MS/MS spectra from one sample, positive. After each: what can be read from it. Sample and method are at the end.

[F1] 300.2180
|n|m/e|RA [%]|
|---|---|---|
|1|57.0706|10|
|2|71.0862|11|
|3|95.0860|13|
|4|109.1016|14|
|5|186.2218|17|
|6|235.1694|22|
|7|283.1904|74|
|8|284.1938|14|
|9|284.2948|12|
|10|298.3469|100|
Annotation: Ion C16H30NO4+, likely [M+NH4]+ of C16H26O4; structure open. Estimated probability 1.00. Retention 600 s.
Peak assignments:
- 283.1904 C16H27O4+ (loss of NH3)
- 235.1694 C15H23O2+ (loss of CH7NO2)
- 186.2218 C12H28N+
- 109.1016 C8H13+
- 95.0860 C7H11+
- 71.0862 C5H11+
- 57.0706 C4H9+

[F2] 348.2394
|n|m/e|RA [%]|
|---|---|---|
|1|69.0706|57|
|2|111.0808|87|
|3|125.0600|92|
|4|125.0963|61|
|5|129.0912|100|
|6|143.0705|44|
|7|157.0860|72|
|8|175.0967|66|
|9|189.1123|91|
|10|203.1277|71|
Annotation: Ion C17H34NO6+, likely [M+NH4]+ of C17H30O6; structure open. Estimated probability 0.71. Retention 600 s.
Peak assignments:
- 203.1277 C10H19O4+
- 189.1123 C9H17O4+
- 175.0967 C8H15O4+
- 157.0860 C8H13O3+
- 143.0705 C7H11O3+
- 129.0912 C7H13O2+
- 125.0963 C8H13O+
- 125.0600 C7H9O2+
- 111.0808 C7H11O+
- 69.0706 C5H9+

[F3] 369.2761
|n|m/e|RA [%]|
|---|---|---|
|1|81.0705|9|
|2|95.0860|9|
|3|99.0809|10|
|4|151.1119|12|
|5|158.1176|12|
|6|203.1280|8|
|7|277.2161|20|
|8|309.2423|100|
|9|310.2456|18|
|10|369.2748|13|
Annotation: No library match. Ranked ion formulas (unconfirmed): C20H37N2O4+ (score 0.55, explains 82%). Top candidate: [M+H]+ of C20H36N2O4. If C20H37N2O4+: fragment formulas: 309.2423 C19H33O3+, 277.2161 C18H29O2+, 203.1280 C10H19O4+, 158.1176 C8H16NO2+, 151.1119 C10H15O+, 99.0809 C6H11O+, 95.0860 C7H11+, 81.0705 C6H9+. Retention 601 s.

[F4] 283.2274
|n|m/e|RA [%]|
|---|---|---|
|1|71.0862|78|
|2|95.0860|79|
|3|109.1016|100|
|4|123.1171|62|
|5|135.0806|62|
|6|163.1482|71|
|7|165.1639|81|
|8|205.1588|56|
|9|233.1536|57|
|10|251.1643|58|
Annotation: Tentative composition C17H31O3+. Estimated probability 0.88. Retention 601 s.
Peak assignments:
- 205.1588 C14H21O+ (loss of C3H10O2)
- 165.1639 C12H21+
- 163.1482 C12H19+
- 135.0806 C9H11O+
- 123.1171 C9H15+
- 109.1016 C8H13+
- 95.0860 C7H11+
- 71.0862 C5H11+

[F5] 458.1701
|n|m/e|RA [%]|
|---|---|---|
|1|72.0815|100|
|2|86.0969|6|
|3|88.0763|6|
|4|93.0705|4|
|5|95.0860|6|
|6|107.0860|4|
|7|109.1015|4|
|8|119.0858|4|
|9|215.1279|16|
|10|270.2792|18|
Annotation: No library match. Ranked ion formulas (unconfirmed): C17H32NO11S+ (score 0.09, explains 85%). By mass alone: 95.0860 C7H11+, 88.0763 C4H10NO+, 86.0969 C5H12N+, 72.0815 C4H10N+. Retention 602 s.

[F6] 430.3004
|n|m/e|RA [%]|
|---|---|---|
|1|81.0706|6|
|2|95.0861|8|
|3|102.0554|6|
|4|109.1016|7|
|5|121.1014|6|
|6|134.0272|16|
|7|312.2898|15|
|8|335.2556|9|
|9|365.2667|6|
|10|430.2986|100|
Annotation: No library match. No formula scored well. By mass alone: 121.1014 C9H13+, 109.1016 C8H13+, 102.0554 C4H8NO2+, 95.0861 C7H11+, 81.0706 C6H9+. Retention 604 s.

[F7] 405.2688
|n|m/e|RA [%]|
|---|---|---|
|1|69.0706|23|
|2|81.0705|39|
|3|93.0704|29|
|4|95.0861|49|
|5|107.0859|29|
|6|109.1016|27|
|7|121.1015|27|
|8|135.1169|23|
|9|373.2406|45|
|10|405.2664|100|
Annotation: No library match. Ranked ion formulas (unconfirmed): C21H41O5S+ (score 0.24, explains 100%). Precursor loses CH4O to 373.2406. By mass alone: 135.1169 C10H15+, 121.1015 C9H13+, 109.1016 C8H13+, 107.0859 C8H11+, 95.0861 C7H11+, 93.0704 C7H9+, 81.0705 C6H9+, 69.0706 C5H9+. Retention 604 s.

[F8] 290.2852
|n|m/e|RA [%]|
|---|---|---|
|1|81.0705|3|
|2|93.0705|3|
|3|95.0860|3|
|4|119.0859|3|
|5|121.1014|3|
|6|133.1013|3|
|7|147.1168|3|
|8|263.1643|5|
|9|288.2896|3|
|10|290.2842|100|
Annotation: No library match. No formula scored well. By mass alone: 147.1168 C11H15+, 133.1013 C10H13+, 121.1014 C9H13+, 119.0859 C9H11+, 95.0860 C7H11+, 93.0705 C7H9+, 81.0705 C6H9+. Retention 605 s.

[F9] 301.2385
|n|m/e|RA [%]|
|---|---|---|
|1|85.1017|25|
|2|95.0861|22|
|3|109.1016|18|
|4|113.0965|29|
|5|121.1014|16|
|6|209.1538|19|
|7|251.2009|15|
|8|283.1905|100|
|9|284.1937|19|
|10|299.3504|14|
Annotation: Tentative composition C17H33O4+. Estimated probability 0.52. Retention 605 s.
Peak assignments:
- 251.2009 C16H27O2+ (loss of CH6O2)
- 121.1014 C9H13+
- 113.0965 C7H13O+
- 109.1016 C8H13+
- 95.0861 C7H11+
- 85.1017 C6H13+

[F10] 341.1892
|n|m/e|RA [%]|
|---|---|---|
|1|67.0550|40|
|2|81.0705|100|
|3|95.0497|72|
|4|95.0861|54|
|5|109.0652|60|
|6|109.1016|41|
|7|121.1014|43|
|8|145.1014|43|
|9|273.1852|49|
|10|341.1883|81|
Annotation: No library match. Ranked ion formulas (unconfirmed): C18H30O4P+ (score 0.61, explains 96%). Top candidate: [M+H]+ of C18H29O4P. If C18H30O4P+: assigned ions: 145.1014 C11H13+, 121.1014 C9H13+, 109.1016 C8H13+, 109.0652 C7H9O+, 95.0861 C7H11+, 95.0497 C6H7O+, 81.0705 C6H9+, 67.0550 C5H7+. Retention 605 s.

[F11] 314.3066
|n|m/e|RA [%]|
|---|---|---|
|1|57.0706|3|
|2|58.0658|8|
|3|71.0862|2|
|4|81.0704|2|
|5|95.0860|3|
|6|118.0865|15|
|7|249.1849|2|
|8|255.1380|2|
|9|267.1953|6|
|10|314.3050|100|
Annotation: Tentative composition C19H40NO2+. Estimated probability 0.84. Retention 606 s.
Peak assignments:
- 314.3050 C19H40NO2+ precursor
- 118.0865 C5H12NO2+
- 95.0860 C7H11+
- 81.0704 C6H9+
- 71.0862 C5H11+
- 58.0658 C3H8N+
- 57.0706 C4H9+

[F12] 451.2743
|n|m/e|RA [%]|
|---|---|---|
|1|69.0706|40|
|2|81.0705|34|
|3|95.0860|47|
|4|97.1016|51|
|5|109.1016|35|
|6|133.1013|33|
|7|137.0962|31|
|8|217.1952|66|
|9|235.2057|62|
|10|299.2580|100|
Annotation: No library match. No formula scored well. By mass alone: 133.1013 C10H13+, 109.1016 C8H13+, 97.1016 C7H13+, 95.0860 C7H11+, 81.0705 C6H9+, 69.0706 C5H9+. Retention 607 s.

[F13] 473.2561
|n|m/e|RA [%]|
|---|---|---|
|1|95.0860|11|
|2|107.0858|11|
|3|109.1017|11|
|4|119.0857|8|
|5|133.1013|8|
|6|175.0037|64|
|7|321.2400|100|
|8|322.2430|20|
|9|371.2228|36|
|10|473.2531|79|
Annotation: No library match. No formula scored well. By mass alone: 133.1013 C10H13+, 119.0857 C9H11+, 109.1017 C8H13+, 107.0858 C8H11+, 95.0860 C7H11+. Retention 608 s.

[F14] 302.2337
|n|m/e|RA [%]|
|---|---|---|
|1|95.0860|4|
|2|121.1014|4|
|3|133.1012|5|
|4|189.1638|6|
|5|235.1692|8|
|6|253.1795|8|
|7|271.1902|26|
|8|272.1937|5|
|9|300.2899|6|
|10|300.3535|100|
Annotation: Ion C16H32NO4+, likely [M+NH4]+ of C16H28O4; structure open. Much of the strong signal is not assigned to this ion. Retention 610 s.

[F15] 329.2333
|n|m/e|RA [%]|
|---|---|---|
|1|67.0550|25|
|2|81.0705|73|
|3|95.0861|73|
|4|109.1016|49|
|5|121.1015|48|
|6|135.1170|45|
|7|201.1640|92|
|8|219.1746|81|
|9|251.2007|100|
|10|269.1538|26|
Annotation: Ion C18H33O5+, likely [M+H]+ of C18H32O5; structure open. Estimated probability 0.88. Retention 611 s.
Peak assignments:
- 251.2007 C16H27O2+ (loss of C2H6O3)
- 219.1746 C15H23O+
- 201.1640 C15H21+
- 135.1170 C10H15+
- 121.1015 C9H13+
- 109.1016 C8H13+
- 95.0861 C7H11+
- 81.0705 C6H9+
- 67.0550 C5H7+

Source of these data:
Listed for the study as a whole: Synechococcus, environmental samples
MS platform: Q Exactive HF-X
Preparation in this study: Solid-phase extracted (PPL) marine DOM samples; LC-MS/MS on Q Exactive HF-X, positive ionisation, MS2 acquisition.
Method: positive mode, MS2, Q Exactive HF-X
Data set: DOM Interlab-LCMS 2021 - lab 18
Tags: DOM, Interlab LCMS
Repository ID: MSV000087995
